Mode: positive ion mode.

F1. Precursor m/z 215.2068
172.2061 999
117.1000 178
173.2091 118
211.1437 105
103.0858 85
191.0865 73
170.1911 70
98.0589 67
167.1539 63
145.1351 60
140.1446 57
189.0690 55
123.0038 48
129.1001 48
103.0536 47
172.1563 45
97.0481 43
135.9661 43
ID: Unknown. tR 568 s.

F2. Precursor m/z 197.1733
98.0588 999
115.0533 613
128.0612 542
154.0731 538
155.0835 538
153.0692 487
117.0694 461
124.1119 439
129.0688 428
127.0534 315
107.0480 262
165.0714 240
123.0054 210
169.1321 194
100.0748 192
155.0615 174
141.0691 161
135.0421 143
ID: Not annotated. tR 504 s.

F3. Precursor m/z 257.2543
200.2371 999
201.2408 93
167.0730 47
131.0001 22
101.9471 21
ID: Formula candidates: C15H33N2O+ (score 0.09, explains 39%). tR 667 s.

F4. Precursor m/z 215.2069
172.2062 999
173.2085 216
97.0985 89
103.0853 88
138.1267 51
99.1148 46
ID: Unknown. tR 563 s.

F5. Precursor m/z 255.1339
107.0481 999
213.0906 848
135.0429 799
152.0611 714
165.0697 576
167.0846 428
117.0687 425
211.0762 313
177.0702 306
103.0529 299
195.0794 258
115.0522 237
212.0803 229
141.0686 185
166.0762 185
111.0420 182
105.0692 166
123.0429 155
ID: Formula candidates: C17H19O2+ (score 0.50, explains 100%). tR 524 s.

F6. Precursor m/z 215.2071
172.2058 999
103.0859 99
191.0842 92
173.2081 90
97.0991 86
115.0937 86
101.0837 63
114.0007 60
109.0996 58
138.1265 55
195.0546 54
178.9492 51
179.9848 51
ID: No annotation. tR 562 s.

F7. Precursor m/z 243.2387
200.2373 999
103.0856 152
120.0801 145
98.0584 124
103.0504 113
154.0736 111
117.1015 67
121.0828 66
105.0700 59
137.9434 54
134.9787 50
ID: Formula candidates: C14H31N2O+ (score 0.12, explains 66%). tR 643 s.

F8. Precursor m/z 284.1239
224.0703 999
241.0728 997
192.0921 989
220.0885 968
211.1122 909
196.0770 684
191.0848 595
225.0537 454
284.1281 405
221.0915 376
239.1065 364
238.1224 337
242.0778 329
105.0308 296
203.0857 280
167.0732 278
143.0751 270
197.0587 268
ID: Probably not a sample metabolite as such: calcium adduct ion, CaC11H25O4Na+. tR 607 s.

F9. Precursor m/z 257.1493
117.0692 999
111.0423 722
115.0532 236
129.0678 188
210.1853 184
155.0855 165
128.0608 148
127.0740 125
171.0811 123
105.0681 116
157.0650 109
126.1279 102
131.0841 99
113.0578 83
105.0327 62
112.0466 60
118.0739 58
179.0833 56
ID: Low-mass fragments fit 126.1279 C8H16N+. Formula candidates: C12H21N2O4+ (score 0.23, explains 83%). tR 507 s.

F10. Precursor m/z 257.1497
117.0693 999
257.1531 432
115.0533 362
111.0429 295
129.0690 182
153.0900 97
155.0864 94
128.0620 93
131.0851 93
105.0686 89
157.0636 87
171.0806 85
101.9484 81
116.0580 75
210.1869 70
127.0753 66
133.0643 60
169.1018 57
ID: Formula candidates: C17H21O2+ (score 0.26, explains 85%). tR 510 s.

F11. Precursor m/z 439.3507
421.3420 999 C25H45N2O3+ (loss of H2O)
422.3456 311
109.1002 270 C8H13+
439.3542 222 C25H47N2O4+ (precursor)
130.0854 176 C6H12NO2+
285.2537 164 C16H33N2O2+ (loss of C9H14O2)
376.3212 138 C24H42NO2+ (loss of CH5NO2)
156.1749 120 C10H22N+
240.2326 104 C15H30NO+ (loss of C10H17NO3)
292.2613 73 C19H34NO+ (loss of C6H13NO3)
394.3324 62 C24H44NO3+ (loss of CH3NO)
411.3583 53 C24H47N2O3+ (loss of CO)
377.3257 51
147.1110 44 C6H15N2O2+
423.3441 38
286.2564 30
375.3345 30
110.1029 29
ID: Likely formula C25H46N2O4 ([M+H]+, ion C25H47N2O4+). tR 504 s.

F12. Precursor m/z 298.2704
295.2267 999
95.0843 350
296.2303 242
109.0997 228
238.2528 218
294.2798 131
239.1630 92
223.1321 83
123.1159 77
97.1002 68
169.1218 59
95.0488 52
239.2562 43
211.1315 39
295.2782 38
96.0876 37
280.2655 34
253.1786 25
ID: Tentative composition C18H36NO2+. Some main peaks are unassigned, so the spectrum may be mixed. tR 661 s.

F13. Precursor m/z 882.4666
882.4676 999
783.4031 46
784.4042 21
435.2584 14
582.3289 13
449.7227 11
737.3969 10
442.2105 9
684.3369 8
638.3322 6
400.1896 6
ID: Tentatively xentrivalpeptide A, CC(C)C(NC(=O)Cc1ccccc1)C(=O)NC1C(=O)NC(Cc2ccccc2)C(=O)N2CCCC2C(=O)NC(C(C)C)C(=O)NC(C(C)C)C(=O)NC(C(C)C)C(=O)OC1C or a related isomer (C46H65N7O9, [M+Na]+). This ion alone may not settle the call. tR 573 s.

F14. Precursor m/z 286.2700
226.2527 999 C15H32N+ (loss of C2H4O2)
268.2637 587 C17H34NO+ (loss of H2O)
95.0841 560 C7H11+ (loss of C10H25NO2)
180.0813 498
269.2478 300 C17H33O2+ (loss of NH3)
109.1005 253 C8H13+ (loss of C9H23NO2)
97.0999 197 C7H13+ (loss of C10H23NO2)
227.2562 168
181.0861 130
96.0871 99
123.1143 64 C9H15+ (loss of C8H21NO2)
111.1164 64 C8H15+ (loss of C9H21NO2)
168.0784 43
99.1154 35
137.1331 35
105.0695 33
125.1278 33
270.2745 33
ID: Tentative composition C17H36NO2+. tR 672 s.

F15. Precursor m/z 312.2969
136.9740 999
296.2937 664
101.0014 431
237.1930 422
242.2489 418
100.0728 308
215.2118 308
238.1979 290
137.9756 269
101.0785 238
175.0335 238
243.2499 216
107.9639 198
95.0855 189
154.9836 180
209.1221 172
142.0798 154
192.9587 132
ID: Low-mass fragments fit 95.0855 C7H11+. tR 565 s.

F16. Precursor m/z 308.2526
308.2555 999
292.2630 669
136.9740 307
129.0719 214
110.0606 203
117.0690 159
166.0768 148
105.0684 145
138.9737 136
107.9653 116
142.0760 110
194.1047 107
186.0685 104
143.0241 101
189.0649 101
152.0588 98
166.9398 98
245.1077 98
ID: Tentative composition C19H34NO2+. A better scan would help confirm this. tR 673 s.

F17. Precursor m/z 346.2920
282.2786 999 C18H36NO+ (loss of CH2O2 + H2O)
104.0334 400 C3H6NO3+
300.2895 398 C18H38NO2+ (loss of CH2O2)
328.2828 280 C19H38NO3+ (loss of H2O)
270.2780 190 C17H36NO+ (loss of C2H4O3)
283.2809 170
264.2675 143 C18H34N+ (loss of CH6O4)
97.1002 139 C7H13+
95.0853 108 C7H11+
135.1157 105 C10H15+
252.2701 98 C17H34N+ (loss of C2H6O4)
310.2722 88 C19H36NO2+ (loss of 2 H2O)
109.0998 82 C8H13+
254.2835 71 C17H36N+ (loss of C2H4O4)
301.2953 66
121.1021 57 C9H13+
271.2825 54
107.0845 49 C8H11+
ID: Tentative composition C19H40NO4+. A better scan would help confirm this. tR 594 s.

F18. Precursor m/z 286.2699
180.0815 999
226.2533 360 C15H32N+ (loss of C2H4O2)
95.0845 303 C7H11+ (loss of C10H25NO2)
268.2629 240 C17H34NO+ (loss of H2O)
109.0994 161 C8H13+ (loss of C9H23NO2)
181.0856 136
269.2480 122 C17H33O2+ (loss of NH3)
227.2572 92
211.1447 77
97.1000 69 C7H13+ (loss of C10H23NO2)
111.1154 66 C8H15+ (loss of C9H21NO2)
123.1146 66 C9H15+ (loss of C8H21NO2)
271.1254 60
270.2516 55
106.0660 53
182.0895 47
196.0934 44
96.0890 36
ID: Tentative composition C17H36NO2+. tR 669 s.

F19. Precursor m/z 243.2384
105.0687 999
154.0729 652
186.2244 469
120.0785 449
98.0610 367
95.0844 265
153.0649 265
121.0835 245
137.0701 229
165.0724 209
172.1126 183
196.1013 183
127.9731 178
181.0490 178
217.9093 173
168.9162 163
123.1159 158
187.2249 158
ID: Not annotated. tR 635 s.

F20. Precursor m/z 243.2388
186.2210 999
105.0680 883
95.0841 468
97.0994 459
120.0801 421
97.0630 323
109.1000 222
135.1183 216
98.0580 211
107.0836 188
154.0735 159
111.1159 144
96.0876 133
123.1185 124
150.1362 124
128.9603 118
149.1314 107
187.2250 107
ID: Low-mass fragments fit 97.0994 C7H13+. Formula candidates: C14H31N2O+ (score 0.17, explains 64%). tR 629 s.

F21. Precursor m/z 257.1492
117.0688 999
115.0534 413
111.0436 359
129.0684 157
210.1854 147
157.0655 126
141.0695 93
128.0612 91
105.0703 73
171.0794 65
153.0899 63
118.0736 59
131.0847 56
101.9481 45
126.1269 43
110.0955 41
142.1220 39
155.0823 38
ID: Formula candidates: C17H21O2+ (score 0.22, explains 72%); C12H21N2O4+ (score 0.12, explains 85%). tR 509 s.

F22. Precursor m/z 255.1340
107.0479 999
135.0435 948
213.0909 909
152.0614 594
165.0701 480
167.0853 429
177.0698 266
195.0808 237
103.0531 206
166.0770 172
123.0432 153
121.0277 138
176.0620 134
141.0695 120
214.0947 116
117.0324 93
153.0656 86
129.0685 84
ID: Formula candidates: C17H19O2+ (score 0.51, explains 88%). If C17H19O2+: fragments: 213.0909 C14H13O2+, 195.0808 C14H11O+, 177.0698 C14H9+, 167.0853 C13H11+, 165.0701 C13H9+, 141.0695 C11H9+, 135.0435 C8H7O2+, 129.0685 C10H9+, 123.0432 C7H7O2+, 121.0277 C7H5O2+, 117.0324 C8H5O+, 107.0479 C7H7O+, 103.0531 C8H7+. tR 525 s.

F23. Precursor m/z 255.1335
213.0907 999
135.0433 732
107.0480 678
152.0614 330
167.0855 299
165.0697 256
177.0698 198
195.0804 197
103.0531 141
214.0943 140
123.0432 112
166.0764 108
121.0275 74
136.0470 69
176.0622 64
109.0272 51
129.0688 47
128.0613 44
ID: Formula candidates: C17H19O2+ (score 0.44, explains 92%). tR 532 s.

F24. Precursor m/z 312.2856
252.2679 999 C17H34N+ (loss of C2H4O2)
309.2429 930
95.0843 652 C7H11+
109.1003 333 C8H13+
310.2458 302
97.0997 293 C7H13+
293.2476 290
294.2802 228 C19H36NO+ (loss of H2O)
107.0843 153 C8H11+
136.9733 133
253.2709 132
135.1153 126 C10H15+ (loss of C9H23NO2)
223.1696 115
121.0989 108 C9H13+ (loss of C10H25NO2)
253.1801 108
237.1845 81
137.1299 80 C10H17+ (loss of C9H21NO2)
294.2495 80
ID: Ion formula C19H38NO2+; adduct and structure open. A better scan would help confirm this. tR 691 s.

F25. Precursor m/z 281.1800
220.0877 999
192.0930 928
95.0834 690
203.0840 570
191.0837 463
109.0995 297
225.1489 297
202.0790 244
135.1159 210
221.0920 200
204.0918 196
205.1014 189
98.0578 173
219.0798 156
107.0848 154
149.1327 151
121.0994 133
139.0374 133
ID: Low-mass fragments fit 149.1327 C11H17+. tR 624 s.

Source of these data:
Sample origin: Photorhabdus or Xenorhabdus
Mass spectrometer: impact
Preparation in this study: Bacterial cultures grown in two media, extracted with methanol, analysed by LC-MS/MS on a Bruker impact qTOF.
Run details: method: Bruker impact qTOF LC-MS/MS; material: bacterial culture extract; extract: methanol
Project: PhotoXeno Thai screen
Repository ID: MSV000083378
